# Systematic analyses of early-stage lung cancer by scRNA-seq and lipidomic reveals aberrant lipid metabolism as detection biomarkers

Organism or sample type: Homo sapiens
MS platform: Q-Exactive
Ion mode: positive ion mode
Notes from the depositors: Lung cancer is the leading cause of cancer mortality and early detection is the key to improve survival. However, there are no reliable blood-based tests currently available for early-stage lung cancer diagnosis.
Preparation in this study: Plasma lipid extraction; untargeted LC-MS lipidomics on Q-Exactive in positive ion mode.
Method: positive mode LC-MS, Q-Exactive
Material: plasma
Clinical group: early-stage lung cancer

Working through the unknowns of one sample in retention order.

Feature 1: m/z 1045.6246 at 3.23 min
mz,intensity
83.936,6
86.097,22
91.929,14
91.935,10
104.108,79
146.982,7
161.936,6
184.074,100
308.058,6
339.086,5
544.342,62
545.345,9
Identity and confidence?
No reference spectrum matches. Formula: undetermined. Fragments with one fitting formula: 104.108 C5H14NO+, 86.097 C5H12N+.

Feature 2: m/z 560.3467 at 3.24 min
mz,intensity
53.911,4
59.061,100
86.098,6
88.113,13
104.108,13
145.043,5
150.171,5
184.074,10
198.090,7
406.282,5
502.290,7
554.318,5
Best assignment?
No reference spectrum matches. Ranked ion formulas (unconfirmed): C27H51N3O7P+ (76% of fragment height). Fragments with one fitting formula: 104.108 C5H14NO+, 88.113 C5H14N+, 86.098 C5H12N+, 59.061 C2H7N2+.

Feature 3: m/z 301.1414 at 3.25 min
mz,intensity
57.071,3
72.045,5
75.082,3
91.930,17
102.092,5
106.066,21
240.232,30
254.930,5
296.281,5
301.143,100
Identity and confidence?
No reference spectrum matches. Formula: undetermined. Fragments with one fitting formula: 106.066 C7H8N+, 72.045 C3H6NO+, 57.071 C4H9+.

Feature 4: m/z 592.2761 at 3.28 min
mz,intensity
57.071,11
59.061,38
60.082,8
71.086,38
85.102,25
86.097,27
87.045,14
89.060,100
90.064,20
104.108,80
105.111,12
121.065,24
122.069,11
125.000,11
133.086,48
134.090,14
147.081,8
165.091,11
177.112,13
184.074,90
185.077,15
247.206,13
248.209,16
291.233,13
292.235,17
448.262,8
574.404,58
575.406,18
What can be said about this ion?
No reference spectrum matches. Formula: undetermined. Fragments with one fitting formula: 104.108 C5H14NO+, 89.060 C4H9O2+, 87.045 C4H7O2+, 86.097 C5H12N+, 85.102 C6H13+, 71.086 C5H11+, 60.082 C3H10N+, 59.061 C2H7N2+, 57.071 C4H9+.

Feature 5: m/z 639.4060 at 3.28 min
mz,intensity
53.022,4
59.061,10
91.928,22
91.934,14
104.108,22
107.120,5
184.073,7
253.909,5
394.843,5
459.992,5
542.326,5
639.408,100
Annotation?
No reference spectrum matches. Formula: undetermined. Fragments with one fitting formula: 104.108 C5H14NO+, 59.061 C2H7N2+.

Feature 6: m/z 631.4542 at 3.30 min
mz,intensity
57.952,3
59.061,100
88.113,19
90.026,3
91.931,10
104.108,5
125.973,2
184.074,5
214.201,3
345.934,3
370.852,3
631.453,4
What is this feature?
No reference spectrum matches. Formula: undetermined. Fragments with one fitting formula: 88.113 C5H14N+, 59.061 C2H7N2+.

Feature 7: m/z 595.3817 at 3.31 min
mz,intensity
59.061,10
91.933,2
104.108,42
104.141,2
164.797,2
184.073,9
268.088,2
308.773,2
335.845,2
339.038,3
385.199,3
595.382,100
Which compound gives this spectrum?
Best ion formula, uncertain: C31H56NaO9+. This ion alone may not settle the call.

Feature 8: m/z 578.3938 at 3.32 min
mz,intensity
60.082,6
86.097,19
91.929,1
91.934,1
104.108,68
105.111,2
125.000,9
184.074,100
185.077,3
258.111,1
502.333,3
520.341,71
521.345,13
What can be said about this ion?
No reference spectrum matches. Formula: undetermined. Fragments with one fitting formula: 104.108 C5H14NO+, 86.097 C5H12N+, 60.082 C3H10N+.
